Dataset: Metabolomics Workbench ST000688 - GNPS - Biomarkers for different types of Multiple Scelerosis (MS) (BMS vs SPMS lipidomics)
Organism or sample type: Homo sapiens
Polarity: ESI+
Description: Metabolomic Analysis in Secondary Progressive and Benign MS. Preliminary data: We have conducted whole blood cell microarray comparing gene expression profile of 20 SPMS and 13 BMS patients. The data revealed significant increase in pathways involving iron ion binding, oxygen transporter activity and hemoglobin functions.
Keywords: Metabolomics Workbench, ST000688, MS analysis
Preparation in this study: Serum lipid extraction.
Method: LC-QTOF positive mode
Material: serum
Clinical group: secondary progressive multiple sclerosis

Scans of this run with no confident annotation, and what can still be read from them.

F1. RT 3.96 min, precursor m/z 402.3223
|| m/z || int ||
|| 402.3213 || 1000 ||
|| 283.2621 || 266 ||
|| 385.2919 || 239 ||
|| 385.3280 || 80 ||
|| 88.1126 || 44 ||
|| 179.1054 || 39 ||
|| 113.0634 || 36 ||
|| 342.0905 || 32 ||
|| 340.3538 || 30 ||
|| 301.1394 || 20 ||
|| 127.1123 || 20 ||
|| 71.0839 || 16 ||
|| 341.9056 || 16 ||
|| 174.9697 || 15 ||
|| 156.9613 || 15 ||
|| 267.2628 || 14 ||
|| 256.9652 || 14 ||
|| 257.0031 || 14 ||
By mass alone: 127.1123 C8H15O+, 88.1126 C5H14N+. No confident formula. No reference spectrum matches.

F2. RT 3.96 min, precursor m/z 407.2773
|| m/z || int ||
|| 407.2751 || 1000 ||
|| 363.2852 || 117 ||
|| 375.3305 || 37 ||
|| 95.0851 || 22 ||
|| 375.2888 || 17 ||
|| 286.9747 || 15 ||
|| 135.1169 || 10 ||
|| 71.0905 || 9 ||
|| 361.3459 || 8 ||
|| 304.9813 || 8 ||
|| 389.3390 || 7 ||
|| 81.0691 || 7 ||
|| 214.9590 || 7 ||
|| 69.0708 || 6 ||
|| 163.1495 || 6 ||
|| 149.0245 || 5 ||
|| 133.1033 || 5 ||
By mass alone: 135.1169 C10H15+, 95.0851 C7H11+, 81.0691 C6H9+. No confident formula. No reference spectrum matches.

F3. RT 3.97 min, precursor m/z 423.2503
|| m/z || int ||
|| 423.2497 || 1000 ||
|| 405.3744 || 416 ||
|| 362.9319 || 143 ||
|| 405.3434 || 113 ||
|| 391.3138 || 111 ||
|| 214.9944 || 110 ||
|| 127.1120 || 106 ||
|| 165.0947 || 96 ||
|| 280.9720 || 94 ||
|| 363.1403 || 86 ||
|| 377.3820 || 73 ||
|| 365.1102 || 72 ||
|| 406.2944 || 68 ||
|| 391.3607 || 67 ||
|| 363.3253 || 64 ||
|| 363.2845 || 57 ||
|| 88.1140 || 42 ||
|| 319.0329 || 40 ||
By mass alone: 127.1120 C8H15O+. No confident formula. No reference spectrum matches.

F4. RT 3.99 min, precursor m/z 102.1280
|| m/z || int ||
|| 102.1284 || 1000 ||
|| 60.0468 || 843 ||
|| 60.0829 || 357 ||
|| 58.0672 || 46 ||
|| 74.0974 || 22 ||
Ion formula probably C6H16N+.

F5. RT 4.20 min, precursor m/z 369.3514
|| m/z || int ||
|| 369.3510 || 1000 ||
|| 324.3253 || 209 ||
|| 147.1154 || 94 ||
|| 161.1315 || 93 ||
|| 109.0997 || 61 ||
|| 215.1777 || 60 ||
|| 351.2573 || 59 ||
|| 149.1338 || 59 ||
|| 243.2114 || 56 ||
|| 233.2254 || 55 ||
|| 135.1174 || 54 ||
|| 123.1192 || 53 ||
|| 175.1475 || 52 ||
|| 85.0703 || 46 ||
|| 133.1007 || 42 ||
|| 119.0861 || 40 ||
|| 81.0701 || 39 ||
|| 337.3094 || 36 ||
The ion is C27H45+. A better scan would help confirm this.

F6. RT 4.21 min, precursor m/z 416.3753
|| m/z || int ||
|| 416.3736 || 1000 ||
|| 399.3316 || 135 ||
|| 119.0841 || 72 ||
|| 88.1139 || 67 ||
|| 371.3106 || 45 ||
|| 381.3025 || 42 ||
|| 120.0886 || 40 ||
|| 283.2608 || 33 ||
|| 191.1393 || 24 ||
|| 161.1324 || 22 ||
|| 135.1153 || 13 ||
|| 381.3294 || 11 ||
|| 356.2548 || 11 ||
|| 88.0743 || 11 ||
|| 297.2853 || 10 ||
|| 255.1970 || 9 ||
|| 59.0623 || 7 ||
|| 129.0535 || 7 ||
Ion formula probably C24H50NO4+. A better scan would help confirm this.

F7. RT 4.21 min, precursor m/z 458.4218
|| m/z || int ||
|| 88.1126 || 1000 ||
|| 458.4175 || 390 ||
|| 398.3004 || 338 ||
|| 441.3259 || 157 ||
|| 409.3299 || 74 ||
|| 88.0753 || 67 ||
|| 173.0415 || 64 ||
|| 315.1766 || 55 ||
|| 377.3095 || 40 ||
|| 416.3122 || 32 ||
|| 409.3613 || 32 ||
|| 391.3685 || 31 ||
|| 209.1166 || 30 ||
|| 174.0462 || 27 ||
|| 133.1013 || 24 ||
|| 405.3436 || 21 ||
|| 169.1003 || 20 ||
By mass alone: 88.1126 C5H14N+, 88.0753 C4H10NO+. No confident formula. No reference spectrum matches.

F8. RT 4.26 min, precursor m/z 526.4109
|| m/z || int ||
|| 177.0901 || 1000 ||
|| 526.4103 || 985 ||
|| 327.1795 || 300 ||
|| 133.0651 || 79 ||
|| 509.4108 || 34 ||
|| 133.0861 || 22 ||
Formula candidates: C30H56NO6+ 0.63. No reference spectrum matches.

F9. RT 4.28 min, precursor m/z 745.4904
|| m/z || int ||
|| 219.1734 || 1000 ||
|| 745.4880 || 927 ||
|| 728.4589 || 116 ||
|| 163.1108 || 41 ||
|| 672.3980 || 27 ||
[M+NH4]+ of C44H61N3O6; best candidate, uncertain: CC(C)(C)c1cc(Cn2c(=O)n(Cc3cc(C(C)(C)C)c(O)c(C(C)(C)C)c3)c(=O)n(Cc3cc(C(C)(C)C)c(O)c(C(C)(C)C)c3)c2=O)ccc1O. Class: Benzene and substituted derivatives. Confidence 0.67.
Possible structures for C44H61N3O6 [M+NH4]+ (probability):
CC(C)(C)c1cc(Cn2c(=O)n(Cc3cc(C(C)(C)C)c(O)c(C(C)(C)C)c3)c(=O)n(Cc3cc(C(C)(C)C)c(O)c(C(C)(C)C)c3)c2=O)ccc1O: 0.67
other: 0.33

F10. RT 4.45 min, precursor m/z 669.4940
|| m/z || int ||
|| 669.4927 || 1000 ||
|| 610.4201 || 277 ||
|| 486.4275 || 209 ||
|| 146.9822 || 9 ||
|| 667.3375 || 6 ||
Losses from the precursor: C3H9N to 610.4201. A weak lead: SM 30:1;O2, C35H71N2O6P, [M+Na]+. Confidence 0.54.

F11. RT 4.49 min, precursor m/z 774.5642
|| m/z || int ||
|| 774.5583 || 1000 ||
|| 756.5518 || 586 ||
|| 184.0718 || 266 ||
Losses from the precursor: H2O to 756.5518. Probably PC 34:2;O, C42H80NO9P, as [M+H]+. Confidence 0.75.

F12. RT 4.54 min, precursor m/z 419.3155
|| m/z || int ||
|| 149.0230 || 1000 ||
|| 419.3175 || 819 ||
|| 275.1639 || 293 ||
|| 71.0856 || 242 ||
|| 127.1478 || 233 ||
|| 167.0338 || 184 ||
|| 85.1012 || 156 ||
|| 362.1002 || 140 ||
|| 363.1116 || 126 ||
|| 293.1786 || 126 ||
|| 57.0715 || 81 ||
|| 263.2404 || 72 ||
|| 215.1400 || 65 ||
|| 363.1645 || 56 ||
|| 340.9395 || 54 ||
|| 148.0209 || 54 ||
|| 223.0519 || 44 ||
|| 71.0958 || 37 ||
The ion is C26H43O4+. Class: Benzene and substituted derivatives. A better scan would help confirm this. Confidence 0.96.

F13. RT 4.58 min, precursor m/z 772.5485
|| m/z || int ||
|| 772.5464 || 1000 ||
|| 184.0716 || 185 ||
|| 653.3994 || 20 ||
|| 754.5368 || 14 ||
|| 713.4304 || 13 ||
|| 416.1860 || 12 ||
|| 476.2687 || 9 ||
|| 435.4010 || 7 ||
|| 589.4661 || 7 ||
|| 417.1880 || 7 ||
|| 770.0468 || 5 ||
Ion formula probably C42H79NO9P+. A better scan would help confirm this.

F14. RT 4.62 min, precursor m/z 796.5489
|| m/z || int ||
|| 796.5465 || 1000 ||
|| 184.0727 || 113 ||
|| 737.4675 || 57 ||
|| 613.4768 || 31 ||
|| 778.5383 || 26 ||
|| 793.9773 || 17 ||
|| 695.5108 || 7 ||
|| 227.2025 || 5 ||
Losses from the precursor: H2O to 778.5383. Ion formula probably C44H79NO9P+. Confidence 0.58.

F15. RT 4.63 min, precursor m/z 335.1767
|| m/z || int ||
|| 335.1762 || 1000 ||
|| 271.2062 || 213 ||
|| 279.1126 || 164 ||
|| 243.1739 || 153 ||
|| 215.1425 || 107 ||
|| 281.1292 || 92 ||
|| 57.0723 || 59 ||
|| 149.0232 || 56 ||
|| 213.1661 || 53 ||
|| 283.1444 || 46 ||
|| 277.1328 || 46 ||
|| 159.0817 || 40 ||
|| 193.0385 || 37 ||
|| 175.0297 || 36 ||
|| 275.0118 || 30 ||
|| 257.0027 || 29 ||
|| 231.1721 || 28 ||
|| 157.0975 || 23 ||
Losses from the precursor: C4H8 to 279.1126. Formula candidates: C19H28O3P+ 0.12; C20H28ClO2+ 0.10. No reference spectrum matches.

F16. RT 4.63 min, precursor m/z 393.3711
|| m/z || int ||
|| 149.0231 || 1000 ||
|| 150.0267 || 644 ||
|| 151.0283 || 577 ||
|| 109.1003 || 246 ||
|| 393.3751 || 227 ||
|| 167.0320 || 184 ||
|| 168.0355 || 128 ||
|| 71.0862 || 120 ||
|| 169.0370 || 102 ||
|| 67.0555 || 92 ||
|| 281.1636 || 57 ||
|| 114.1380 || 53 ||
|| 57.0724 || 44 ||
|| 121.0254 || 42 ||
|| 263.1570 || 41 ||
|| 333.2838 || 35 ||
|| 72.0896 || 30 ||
Ion formula probably C26H49O2+. This ion alone may not settle the call. Some main peaks are unassigned, so the spectrum may be mixed.

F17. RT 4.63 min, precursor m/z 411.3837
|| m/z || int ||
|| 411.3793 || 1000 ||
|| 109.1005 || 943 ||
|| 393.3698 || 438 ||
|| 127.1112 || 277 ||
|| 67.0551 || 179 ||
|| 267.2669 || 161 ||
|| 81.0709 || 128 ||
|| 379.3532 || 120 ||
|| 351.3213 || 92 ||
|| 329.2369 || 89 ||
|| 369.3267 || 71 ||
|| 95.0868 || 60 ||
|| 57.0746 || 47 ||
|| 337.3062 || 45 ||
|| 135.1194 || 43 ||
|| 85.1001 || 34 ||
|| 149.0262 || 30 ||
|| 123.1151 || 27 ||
By mass alone: 109.1005 C8H13+, 67.0551 C5H7+. Formula candidates: C26H51O3+ 0.95. If right, neutral C26H50O3, [M+H]+. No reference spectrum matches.

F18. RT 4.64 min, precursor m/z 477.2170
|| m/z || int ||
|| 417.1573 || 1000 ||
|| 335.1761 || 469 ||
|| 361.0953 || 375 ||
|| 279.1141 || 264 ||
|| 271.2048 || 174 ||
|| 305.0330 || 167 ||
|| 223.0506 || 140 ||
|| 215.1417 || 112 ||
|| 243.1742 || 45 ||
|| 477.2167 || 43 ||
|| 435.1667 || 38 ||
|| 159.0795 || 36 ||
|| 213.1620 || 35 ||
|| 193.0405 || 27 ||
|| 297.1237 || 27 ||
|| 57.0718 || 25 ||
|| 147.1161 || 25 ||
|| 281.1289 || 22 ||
Formula candidates: C31H29N2O3+ 0.25. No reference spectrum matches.

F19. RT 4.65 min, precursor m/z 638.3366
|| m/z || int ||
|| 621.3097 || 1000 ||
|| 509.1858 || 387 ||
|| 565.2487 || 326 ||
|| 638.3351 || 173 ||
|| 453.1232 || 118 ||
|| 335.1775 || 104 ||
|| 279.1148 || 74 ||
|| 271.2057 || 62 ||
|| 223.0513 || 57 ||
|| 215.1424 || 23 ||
Losses from the precursor: NH3 to 621.3097. Fragment formulas: 621.3097 C33H51O7P2+, 509.1858 C25H35O7P2+. Ion formula probably C33H54NO7P2+. Confidence 0.59.
Possible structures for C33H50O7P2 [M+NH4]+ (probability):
CC(C)(C)c1ccc(OP2OCC3(CO2)COP(=O)(Oc2ccc(C(C)(C)C)cc2C(C)(C)C)OC3)c(C(C)(C)C)c1: 0.39
other: 0.61

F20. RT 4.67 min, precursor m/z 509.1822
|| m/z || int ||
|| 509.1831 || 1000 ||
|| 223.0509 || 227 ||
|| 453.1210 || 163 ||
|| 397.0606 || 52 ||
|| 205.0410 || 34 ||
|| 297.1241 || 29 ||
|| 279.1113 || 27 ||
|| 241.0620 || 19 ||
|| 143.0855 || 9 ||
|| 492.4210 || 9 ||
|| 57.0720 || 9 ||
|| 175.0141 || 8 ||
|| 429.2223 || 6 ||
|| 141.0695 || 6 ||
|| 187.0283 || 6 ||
Likely metal adduct ion. Confidence 0.66.

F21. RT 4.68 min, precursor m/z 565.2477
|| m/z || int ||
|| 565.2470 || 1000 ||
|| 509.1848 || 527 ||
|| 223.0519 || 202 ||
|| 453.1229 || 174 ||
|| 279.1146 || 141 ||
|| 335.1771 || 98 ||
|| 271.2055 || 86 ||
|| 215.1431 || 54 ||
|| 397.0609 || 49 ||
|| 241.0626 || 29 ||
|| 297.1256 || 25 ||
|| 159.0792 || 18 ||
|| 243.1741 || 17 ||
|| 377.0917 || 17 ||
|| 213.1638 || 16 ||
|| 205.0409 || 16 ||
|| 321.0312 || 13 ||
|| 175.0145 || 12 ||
Losses from the precursor: C4H8 to 509.1848. Fragment formulas: 509.1848 C25H35O7P2+, 453.1229 C21H27O7P2+, 279.1146 C15H20O3P+, 223.0519 C11H12O3P+. Ion formula probably C29H43O7P2+. Confidence 0.58.

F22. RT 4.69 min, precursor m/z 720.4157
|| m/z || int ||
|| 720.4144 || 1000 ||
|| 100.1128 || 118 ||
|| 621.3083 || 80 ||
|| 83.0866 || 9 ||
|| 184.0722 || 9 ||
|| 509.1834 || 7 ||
By mass alone: 100.1128 C6H14N+. Formula candidates: C35H62NO14+ 0.09. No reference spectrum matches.

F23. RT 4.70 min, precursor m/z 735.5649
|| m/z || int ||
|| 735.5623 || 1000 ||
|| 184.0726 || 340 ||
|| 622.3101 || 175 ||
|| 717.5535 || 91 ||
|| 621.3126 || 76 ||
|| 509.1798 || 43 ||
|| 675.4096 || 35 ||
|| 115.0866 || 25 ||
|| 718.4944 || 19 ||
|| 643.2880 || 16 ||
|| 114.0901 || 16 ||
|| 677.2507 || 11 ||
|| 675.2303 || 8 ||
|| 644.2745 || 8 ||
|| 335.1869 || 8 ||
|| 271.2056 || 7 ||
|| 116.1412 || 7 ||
Losses from the precursor: H2O to 717.5535. By mass alone: 115.0866 C5H11N2O+. No confident formula. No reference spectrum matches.

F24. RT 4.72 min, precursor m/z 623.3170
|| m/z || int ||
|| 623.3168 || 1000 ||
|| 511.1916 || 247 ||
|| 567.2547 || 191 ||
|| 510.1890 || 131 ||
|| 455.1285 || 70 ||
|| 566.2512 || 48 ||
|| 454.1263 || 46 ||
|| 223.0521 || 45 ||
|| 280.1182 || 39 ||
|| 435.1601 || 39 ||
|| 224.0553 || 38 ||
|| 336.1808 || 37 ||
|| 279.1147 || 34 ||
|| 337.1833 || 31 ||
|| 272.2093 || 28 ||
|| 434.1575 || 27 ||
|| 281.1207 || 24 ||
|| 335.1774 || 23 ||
Losses from the precursor: C4H8 to 567.2547. Ion formula probably C33H51O7P2+. The selected precursor is its M+2 isotope peak.

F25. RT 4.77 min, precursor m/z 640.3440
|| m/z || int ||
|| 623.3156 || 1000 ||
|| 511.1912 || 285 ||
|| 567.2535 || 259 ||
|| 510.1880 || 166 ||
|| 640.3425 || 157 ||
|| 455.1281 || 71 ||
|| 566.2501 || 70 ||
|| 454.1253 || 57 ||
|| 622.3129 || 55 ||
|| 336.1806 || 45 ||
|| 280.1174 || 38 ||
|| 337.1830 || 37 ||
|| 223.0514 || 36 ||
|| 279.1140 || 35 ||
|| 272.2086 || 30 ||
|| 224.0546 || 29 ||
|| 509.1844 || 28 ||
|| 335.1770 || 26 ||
Losses from the precursor: NH3 to 623.3156. Formula candidates: C34H51NNaO9+ 0.82. If right, neutral C34H51NO9, [M+Na]+. If C34H51NNaO9+: main product ions: 623.3156 C34H48NaO9+, 567.2535 C30H40NaO9+, 511.1912 C26H32NaO9+, 455.1281 C22H24NaO9+. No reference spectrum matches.
